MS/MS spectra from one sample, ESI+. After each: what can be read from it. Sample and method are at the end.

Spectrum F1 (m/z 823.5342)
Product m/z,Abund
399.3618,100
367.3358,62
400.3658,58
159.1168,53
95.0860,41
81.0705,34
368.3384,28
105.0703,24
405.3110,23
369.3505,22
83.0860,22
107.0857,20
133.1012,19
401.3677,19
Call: Small ions: 159.1168 C12H15+, 133.1012 C10H13+, 107.0857 C8H11+, 105.0703 C8H9+, 95.0860 C7H11+, 83.0860 C6H11+, 81.0705 C6H9+. tR 725 s.

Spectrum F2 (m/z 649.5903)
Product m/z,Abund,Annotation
367.3357,100,C27H43+
159.1167,32,C12H15+
81.0705,26,C6H9+
95.0861,20,C7H11+
368.3396,18,
109.1015,16,C8H13+
213.1638,14,C16H21+
107.0859,12,C8H11+
145.1012,12,C11H13+
133.1014,11,C10H13+
173.1326,11,C13H17+
69.0706,10,C5H9+
67.0549,10,C5H7+
147.1168,10,C11H15+
Call: Best ion formula, uncertain: C45H77O2+. (p = 0.76). tR 755 s.

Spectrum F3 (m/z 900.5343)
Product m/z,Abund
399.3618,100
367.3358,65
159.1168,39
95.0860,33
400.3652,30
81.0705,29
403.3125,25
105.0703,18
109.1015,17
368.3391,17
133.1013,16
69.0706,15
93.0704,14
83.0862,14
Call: Small ions: 159.1168 C12H15+, 133.1013 C10H13+, 109.1015 C8H13+, 105.0703 C8H9+, 95.0860 C7H11+, 93.0704 C7H9+, 83.0862 C6H11+, 81.0705 C6H9+, 69.0706 C5H9+. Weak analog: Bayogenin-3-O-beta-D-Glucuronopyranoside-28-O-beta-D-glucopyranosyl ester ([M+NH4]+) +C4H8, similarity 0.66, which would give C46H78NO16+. tR 734 s.

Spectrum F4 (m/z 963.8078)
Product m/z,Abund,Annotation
88.1126,100,C5H14N+
878.7242,54,C56H96NO6+ (loss of C5H11N)
904.7376,52,C58H98NO6+ (loss of C3H9N)
82.9455,47,
81.0704,43,C6H9+
95.0860,43,C7H11+
903.7297,38,C58H97NO6+•
877.7228,34,C56H95NO6+•
80.9482,33,
67.0550,19,C5H7+
83.0609,16,C4H7N2+
259.2428,14,C19H31+
879.7278,14,
97.1013,12,C7H13+
Call: Best ion formula, uncertain: C61H107N2O6+. Another ion of the same compound would help confirm this. (p = 0.87). tR 765 s.

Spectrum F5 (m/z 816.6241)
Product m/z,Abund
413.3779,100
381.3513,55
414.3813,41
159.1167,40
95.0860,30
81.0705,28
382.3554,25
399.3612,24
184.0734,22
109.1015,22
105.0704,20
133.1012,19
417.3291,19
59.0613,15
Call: Small ions: 159.1167 C12H15+, 133.1012 C10H13+, 109.1015 C8H13+, 105.0704 C8H9+, 95.0860 C7H11+, 81.0705 C6H9+, 59.0613 C2H7N2+. tR 768 s.

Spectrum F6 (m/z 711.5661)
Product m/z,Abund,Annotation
711.5680,100,C47H76NaO3+ precursor
343.2242,44,C20H32NaO3+
74.0971,11,
344.2280,6,
95.0860,5,C7H11+
109.1014,4,C8H13+
81.0708,4,C6H9+
59.0611,3,
368.3391,3,
367.3361,2,
105.0704,2,C8H9+
147.1170,2,C11H15+
161.1329,2,C12H17+
83.0861,2,C6H11+
Call: Best ion formula, uncertain: C47H76NaO3+. (p = 0.58). tR 726 s.

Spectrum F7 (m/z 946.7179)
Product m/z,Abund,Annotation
81.0705,100,C6H9+
95.0861,98,C7H11+
88.1127,75,C5H14N+
67.0550,68,C5H7+
673.4489,60,
109.1015,53,C8H13+
83.0862,52,C6H11+
69.0706,45,C5H9+
578.5229,40,
577.5184,38,C37H69O4+
575.5032,37,C37H67O4+
911.7661,34,
649.4547,31,C34H65O11+
71.0863,28,C5H11+
Call: Best ion formula, uncertain: C52H100NO13+. This spectrum alone may not be enough to confirm it. (p = 0.62). tR 764 s.

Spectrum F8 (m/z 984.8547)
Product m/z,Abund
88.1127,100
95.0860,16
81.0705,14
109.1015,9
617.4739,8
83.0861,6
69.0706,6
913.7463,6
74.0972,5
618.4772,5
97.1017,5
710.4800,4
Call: Small ions: 109.1015 C8H13+, 95.0860 C7H11+, 88.1127 C5H14N+, 83.0861 C6H11+, 81.0705 C6H9+, 69.0706 C5H9+. tR 721 s.

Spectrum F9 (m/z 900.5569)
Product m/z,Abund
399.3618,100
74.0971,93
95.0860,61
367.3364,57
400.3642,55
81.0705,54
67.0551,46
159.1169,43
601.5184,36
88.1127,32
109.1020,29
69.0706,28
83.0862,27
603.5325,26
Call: Small ions: 159.1169 C12H15+, 109.1020 C8H13+, 95.0860 C7H11+, 88.1127 C5H14N+, 83.0862 C6H11+, 81.0705 C6H9+, 74.0971 C4H12N+, 69.0706 C5H9+, 67.0551 C5H7+. tR 747 s.

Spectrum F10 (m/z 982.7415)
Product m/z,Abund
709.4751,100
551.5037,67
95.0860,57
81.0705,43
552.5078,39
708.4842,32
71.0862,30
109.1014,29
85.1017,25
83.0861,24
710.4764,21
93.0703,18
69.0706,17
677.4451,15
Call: Small ions: 109.1014 C8H13+, 95.0860 C7H11+, 93.0703 C7H9+, 85.1017 C6H13+, 83.0861 C6H11+, 81.0705 C6H9+, 71.0862 C5H11+, 69.0706 C5H9+. tR 741 s.

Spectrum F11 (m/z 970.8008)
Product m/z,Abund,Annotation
88.1127,100,C5H14N+
95.0860,16,C7H11+
81.0705,15,C6H9+
89.1159,12,
109.1015,8,C8H13+
83.0862,7,C6H11+
69.0706,6,C5H9+
575.5039,6,
93.0704,5,C7H9+
71.0863,5,C5H11+
79.0549,4,C6H7+
655.4896,4,C39H68NaO6+
97.1017,4,C7H13+
577.5179,4,
Call: Best ion formula, uncertain: C58H109NNaO8+. Another ion of the same compound would help confirm this. (p = 0.82). tR 770 s.

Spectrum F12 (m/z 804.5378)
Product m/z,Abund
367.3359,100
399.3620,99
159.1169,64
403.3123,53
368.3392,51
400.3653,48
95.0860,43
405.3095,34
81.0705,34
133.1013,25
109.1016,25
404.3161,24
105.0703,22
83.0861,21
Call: Small ions: 159.1169 C12H15+, 133.1013 C10H13+, 109.1016 C8H13+, 105.0703 C8H9+, 95.0860 C7H11+, 83.0861 C6H11+, 81.0705 C6H9+. tR 766 s.

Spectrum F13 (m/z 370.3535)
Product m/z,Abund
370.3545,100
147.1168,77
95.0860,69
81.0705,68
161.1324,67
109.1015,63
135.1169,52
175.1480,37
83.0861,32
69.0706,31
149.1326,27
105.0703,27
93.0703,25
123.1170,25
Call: Ion formula C27H45+; adduct and structure open. The selected precursor is its M+1 isotope peak. (p = 0.97). tR 762 s.

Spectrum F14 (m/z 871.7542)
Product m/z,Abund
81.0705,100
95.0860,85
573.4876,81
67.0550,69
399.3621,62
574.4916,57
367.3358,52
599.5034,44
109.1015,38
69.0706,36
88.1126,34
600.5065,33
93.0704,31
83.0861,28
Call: Best ion formula, uncertain: C55H100NO6+. Class: Glycerolipids. The selected precursor is its M+1 isotope peak. (p = 0.87). tR 749 s.

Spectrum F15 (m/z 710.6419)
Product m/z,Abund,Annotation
369.3518,100,C27H45+
343.2231,67,
710.6497,49,C47H84NO3+ precursor
147.1171,27,C11H15+
370.3555,23,
135.1169,22,C10H15+
161.1328,21,C12H17+
91.9362,11,
95.0858,10,C7H11+
371.3589,9,
81.0709,9,C6H9+
133.1020,7,C10H13+
431.4897,7,
401.7517,7,
Call: A weak lead: CE 20:2;O, C47H80O3, [M+NH4]+. (p = 0.83). tR 731 s.

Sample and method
Organism: Homo sapiens
Study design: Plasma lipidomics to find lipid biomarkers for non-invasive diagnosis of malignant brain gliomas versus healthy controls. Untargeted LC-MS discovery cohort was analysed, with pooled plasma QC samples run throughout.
Extract: chloroform/methanol (2:1)
Material: plasma
Title: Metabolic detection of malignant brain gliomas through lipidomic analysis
